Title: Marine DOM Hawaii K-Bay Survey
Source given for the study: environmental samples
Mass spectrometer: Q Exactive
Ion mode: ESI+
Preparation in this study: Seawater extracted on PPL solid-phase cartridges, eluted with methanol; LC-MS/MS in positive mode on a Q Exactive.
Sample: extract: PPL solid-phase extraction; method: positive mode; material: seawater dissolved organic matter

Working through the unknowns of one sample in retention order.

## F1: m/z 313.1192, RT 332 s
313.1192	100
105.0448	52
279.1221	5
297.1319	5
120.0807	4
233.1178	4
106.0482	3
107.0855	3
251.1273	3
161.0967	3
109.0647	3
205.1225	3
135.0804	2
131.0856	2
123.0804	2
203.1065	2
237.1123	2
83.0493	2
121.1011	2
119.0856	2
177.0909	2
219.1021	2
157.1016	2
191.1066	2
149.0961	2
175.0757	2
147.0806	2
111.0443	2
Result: Low-mass fragments fit 120.0807 C8H10N+, 107.0855 C8H11+, 105.0448 C6H5N2+. No formula scored well. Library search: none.

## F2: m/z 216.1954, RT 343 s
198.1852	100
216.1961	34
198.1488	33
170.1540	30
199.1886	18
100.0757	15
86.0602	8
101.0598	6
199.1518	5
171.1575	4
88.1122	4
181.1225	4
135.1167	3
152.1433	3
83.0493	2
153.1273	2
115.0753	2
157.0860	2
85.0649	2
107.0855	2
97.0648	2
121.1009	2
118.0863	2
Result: Low-mass fragments fit 86.0602 C4H8NO+. No formula scored well. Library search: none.

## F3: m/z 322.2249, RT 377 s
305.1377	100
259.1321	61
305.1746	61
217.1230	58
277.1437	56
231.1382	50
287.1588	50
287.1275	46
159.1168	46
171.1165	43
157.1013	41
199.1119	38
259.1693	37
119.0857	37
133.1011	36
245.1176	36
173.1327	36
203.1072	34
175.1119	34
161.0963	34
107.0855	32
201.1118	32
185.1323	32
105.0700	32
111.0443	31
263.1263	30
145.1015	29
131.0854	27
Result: Low-mass fragments fit 173.1327 C13H17+, 171.1165 C13H15+, 159.1168 C12H15+, 157.1013 C12H13+, 145.1015 C11H13+, 133.1011 C10H13+, 131.0854 C10H11+, 119.0857 C9H11+, 107.0855 C8H11+, 105.0700 C8H9+. No formula scored well. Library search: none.
